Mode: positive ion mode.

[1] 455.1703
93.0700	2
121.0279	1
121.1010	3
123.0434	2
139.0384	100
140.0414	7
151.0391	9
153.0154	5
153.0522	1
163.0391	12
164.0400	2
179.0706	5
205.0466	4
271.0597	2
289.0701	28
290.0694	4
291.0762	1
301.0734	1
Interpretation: Ion formula probably C25H27O8+. RT = 4.4 min.
Annotated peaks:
- 139.0384 C7H7O3+
- 151.0391 C8H7O3+
- 163.0391 C9H7O3+
- 179.0706 C10H11O3+
- 289.0701 C15H13O6+

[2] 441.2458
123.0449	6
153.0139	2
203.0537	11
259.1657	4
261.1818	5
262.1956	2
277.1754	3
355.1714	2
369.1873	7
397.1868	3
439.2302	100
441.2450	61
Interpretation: Ion C21H38NaO8+, likely [M+Na]+ of C21H38O8; structure open. RT = 4.4 min

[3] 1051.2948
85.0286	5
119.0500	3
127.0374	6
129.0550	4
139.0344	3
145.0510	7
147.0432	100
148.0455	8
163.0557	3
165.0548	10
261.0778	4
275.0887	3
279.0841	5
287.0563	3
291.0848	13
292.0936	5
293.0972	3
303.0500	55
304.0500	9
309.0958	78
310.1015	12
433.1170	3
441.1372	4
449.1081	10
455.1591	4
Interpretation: Ion C47H55O27+, likely [M+H]+ of C47H54O27; structure open. RT = 4.4 min.
Structure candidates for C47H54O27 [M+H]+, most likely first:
- Camelliquercetiside A, CC1OC(OCC2OC(Oc3c(-c4ccc(O)c(O)c4)oc4cc(O)cc(O)c4c3=O)C(OC(=O)C=Cc3ccc(O)cc3)C(OC3OCC(O)C(O)C3O)C2O)C(O)C(OC2OC(CO)C(O)C(O)C2O)C1O (0.11)
- none of these (0.89)
Annotated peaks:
- 85.0286 C4H5O2+
- 147.0432 C9H7O2+
- 165.0548 C9H9O3+
- 279.0841 C14H15O6+
- 291.0848 C15H15O6+
- 303.0500 C15H11O7+
- 309.0958 C15H17O7+
- 441.1372 C20H25O11+
- 449.1081 C21H21O11+

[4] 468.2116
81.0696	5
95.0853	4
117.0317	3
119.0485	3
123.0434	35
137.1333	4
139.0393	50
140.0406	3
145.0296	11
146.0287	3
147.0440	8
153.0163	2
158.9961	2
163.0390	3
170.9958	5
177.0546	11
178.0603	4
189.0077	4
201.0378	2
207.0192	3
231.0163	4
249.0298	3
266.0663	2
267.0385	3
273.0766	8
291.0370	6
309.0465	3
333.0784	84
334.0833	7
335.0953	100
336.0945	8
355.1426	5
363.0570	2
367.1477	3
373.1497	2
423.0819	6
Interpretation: By mass alone: 139.0393 C7H7O3+, 81.0696 C6H9+. No formula scored well. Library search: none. RT = 4.6 min

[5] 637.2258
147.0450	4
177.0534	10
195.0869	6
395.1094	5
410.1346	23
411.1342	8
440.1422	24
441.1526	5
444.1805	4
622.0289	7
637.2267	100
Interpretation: Ion formula probably C32H38NaO12+. RT = 4.8 min.
Structure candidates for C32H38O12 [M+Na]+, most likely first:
- buddlenol C, COc1cc(C(O)C(CO)Oc2c(OC)cc(C3OCC4C(c5cc(OC)c(O)c(OC)c5)OCC34)cc2OC)ccc1O (0.18)
- COc1cc(C2OCC3C(c4cc(OC)c(OC(CO)C(O)c5cccc(O)c5OC)c(OC)c4)OCC23)cc(OC)c1O (0.06)
- COc1ccc(C(O)C(CO)Oc2c(OC)cc(C3OCC4C(c5cc(OC)c(O)c(OC)c5)OCC34)cc2OC)cc1O (0.03)
- none of these (0.73)
Annotated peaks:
- 177.0534 C10H9O3+
- 440.1422 C22H25NaO8+•
- 637.2267 C32H38NaO12+ (precursor)

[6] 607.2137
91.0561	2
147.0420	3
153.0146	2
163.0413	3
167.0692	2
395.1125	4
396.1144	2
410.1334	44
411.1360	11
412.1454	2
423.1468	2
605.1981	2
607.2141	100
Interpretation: Ion C31H36NaO11+, likely [M+Na]+ of C31H36O11; structure open. Class: Furanoid lignans. RT = 4.8 min.
Structure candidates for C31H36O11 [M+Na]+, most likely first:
- buddlenol B, COc1cc(C(O)C(CO)Oc2c(OC)cc(C3Oc4c(OC)cc(C=CCO)cc4C3CO)cc2OC)ccc1O (0.25)
- Hedyotol C, COc1cc(C(O)C(CO)Oc2c(OC)cc(C3OCC4C(c5ccc(O)c(OC)c5)OCC34)cc2OC)ccc1O (0.23)
- none of these (0.52)
Annotated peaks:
- 147.0420 C7H8NaO2+
- 153.0146 C5H6NaO4+
- 395.1125 C22H19O7+
- 607.2141 C31H36NaO11+ (precursor)

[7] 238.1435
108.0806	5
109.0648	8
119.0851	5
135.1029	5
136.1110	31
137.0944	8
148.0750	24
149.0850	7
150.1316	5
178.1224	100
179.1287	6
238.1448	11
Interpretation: Ion C13H20NO3+, likely [M+H]+ of C13H19NO3; structure open. RT = 5.4 min.
Annotated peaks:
- 108.0806 C7H10N+
- 109.0648 C7H9O+
- 119.0851 C9H11+
- 136.1110 C9H14N+
- 148.0750 C9H10NO+
- 178.1224 C11H16NO+
- 238.1448 C13H20NO3+ (precursor)

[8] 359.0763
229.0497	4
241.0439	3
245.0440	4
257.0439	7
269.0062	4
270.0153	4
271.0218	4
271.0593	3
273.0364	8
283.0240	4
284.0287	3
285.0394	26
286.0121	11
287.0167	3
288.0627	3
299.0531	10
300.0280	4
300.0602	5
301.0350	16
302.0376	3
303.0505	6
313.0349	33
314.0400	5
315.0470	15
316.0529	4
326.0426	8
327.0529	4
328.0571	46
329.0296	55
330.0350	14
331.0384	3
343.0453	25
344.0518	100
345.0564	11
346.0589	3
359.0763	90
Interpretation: Tentatively COc1cc2c(=O)oc3c(OC)c(OC)cc4c(=O)oc(c1OC)c2c34 or a related isomer (C18H14O8, [M+H]+). RT = 5.8 min.
Structure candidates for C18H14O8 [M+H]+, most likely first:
- COc1cc2c(=O)oc3c(OC)c(OC)cc4c(=O)oc(c1OC)c2c34 (0.14)
- none of these (0.86)
Annotated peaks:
- 257.0439 C14H9O5+
- 285.0394 C15H9O6+
- 299.0531 C16H11O6+
- 301.0350 C15H9O7+
- 303.0505 C15H11O7+
- 313.0349 C16H9O7+
- 315.0470 C16H11O7+
- 328.0571 C17H12O7+•
- 329.0296 C16H9O8+
- 343.0453 C17H11O8+
- 344.0518 C17H12O8+•
- 359.0763 C18H15O8+ (precursor)

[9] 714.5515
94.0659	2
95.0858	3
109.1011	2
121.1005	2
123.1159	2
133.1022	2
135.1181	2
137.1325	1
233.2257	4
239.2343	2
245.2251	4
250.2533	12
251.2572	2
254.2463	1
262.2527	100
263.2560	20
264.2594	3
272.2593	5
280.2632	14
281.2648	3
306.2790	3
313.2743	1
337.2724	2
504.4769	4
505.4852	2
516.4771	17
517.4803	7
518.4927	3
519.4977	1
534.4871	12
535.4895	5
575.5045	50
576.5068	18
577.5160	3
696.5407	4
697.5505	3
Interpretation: Tentatively the lipid HexCer 34:2;O3 (C40H75NO9, [M+H]+). RT = 9.9 min.
Annotated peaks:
- 233.2257 C17H29+
- 245.2251 C18H29+
- 250.2533 C17H32N+
- 262.2527 C18H32N+
- 280.2632 C18H34NO+
- 504.4769 C33H62NO2+
- 516.4771 C34H62NO2+
- 534.4871 C34H64NO3+
- 575.5045 C37H67O4+
- 696.5407 C40H74NO8+

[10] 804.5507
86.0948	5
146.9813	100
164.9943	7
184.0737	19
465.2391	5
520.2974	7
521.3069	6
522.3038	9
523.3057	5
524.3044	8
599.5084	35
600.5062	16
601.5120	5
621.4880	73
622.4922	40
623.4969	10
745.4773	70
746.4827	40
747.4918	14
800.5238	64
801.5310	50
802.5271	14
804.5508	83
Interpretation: Ion C44H80NNaO8P+, likely [M+Na]+ of C44H80NO8P; structure open. RT = 10.2 min.
Annotated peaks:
- 146.9813 C2H5NaO4P+
- 465.2391 C25H38O6P+
- 520.2974 C23H48NNaO8P+
- 621.4880 C41H65O4+
- 745.4773 C41H71NaO8P+
- 746.4827 C41H72NaO8P+•
- 747.4918 C41H73NaO8P+
- 804.5508 C44H80NNaO8P+ (precursor)

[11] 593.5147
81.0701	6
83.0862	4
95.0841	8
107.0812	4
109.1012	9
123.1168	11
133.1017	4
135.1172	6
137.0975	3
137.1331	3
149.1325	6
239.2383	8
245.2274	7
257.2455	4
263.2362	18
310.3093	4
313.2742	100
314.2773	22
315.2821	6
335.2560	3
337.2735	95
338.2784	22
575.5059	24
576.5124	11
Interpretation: Ion formula probably C37H69O5+. RT = 10.6 min.
Annotated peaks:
- 81.0701 C6H9+
- 109.1012 C8H13+
- 123.1168 C9H15+
- 135.1172 C10H15+
- 149.1325 C11H17+
- 263.2362 C18H31O+
- 313.2742 C19H37O3+
- 337.2735 C21H37O3+
- 576.5124 C37H68O4+•

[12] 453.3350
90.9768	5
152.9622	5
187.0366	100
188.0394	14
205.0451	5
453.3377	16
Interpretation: Ion formula probably C28H46NaO3+. RT = 10.6 min.
Structure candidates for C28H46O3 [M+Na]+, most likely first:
- Cc1c(O)cc2c(c1C=O)OC(C)(CCCC(C)CCCC(C)CCCC(C)C)CC2 (0.11)
- Cc1cc(O)c(C=O)c2c1OC(C)(CCCC(C)CCCC(C)CCCC(C)C)CC2 (0.10)
- CC(=O)c1c(O)ccc2c1OC(C)(CCCC(C)CCCC(C)CCCC(C)C)CC2 (0.06)
- CC(=O)c1cc2c(cc1O)OC(C)(CCCC(C)CCCC(C)CCCC(C)C)CC2 (0.04)
- none of these (0.69)
Annotated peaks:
- 187.0366 C9H8NaO3+
- 453.3377 C28H46NaO3+ (precursor)

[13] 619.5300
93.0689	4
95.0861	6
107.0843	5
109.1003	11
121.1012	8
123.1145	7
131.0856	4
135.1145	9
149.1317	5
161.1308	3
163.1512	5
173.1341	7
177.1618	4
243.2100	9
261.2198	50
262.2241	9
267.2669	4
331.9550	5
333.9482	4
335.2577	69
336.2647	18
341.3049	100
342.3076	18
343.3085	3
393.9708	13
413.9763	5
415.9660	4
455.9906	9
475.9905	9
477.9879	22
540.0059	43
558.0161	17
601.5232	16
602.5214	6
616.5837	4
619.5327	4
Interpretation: Ion C39H71O5+, likely [M+H]+ of C39H70O5; structure open. RT = 10.7 min.
Annotated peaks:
- 95.0861 C7H11+
- 107.0843 C8H11+
- 109.1003 C8H13+
- 121.1012 C9H13+
- 149.1317 C11H17+
- 243.2100 C18H27+
- 261.2198 C18H29O+
- 335.2577 C21H35O3+
- 336.2647 C21H36O3+•
- 341.3049 C21H41O3+
- 619.5327 C39H71O5+ (precursor)

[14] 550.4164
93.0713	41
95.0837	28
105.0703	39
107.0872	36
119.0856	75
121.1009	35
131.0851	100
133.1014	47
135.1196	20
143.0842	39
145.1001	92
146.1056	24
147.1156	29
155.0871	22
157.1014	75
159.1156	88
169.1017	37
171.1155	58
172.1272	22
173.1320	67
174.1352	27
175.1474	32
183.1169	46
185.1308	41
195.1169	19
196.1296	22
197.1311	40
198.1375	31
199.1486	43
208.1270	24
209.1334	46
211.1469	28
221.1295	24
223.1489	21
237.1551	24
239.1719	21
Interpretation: By mass alone: 173.1320 C13H17+, 171.1155 C13H15+, 159.1156 C12H15+, 157.1014 C12H13+, 147.1156 C11H15+, 145.1001 C11H13+, 143.0842 C11H11+, 133.1014 C10H13+, 131.0851 C10H11+, 121.1009 C9H13+, 119.0856 C9H11+, 105.0703 C8H9+. No formula scored well. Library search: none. RT = 10.7 min

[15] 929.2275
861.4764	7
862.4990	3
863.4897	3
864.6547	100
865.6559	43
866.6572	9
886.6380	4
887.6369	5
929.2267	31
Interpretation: Reads as siloxane background ion. A better scan would help confirm this. RT = 11.4 min

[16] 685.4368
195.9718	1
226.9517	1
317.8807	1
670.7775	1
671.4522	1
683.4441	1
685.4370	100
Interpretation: Ion formula probably C42H63NaO4P+. This ion alone may not settle the call. RT = 11.8 min

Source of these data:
Sample origin: Camellia sinensis
Acquired on: maXis
Preparation in this study: Tea brewed in hot water or dry leaves extracted in ethanol-water (FoodOmics protocol); C18 reversed-phase UHPLC, Bruker maXis Impact HD, ESI positive mode, MS and MS/MS.
Strain: Green tea
Treatment: no brewing (dry leaves)
Extract: ethanol-water (19:1)
Brand: Lipton
Method: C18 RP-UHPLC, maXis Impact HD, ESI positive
Material: dry tea leaves
Data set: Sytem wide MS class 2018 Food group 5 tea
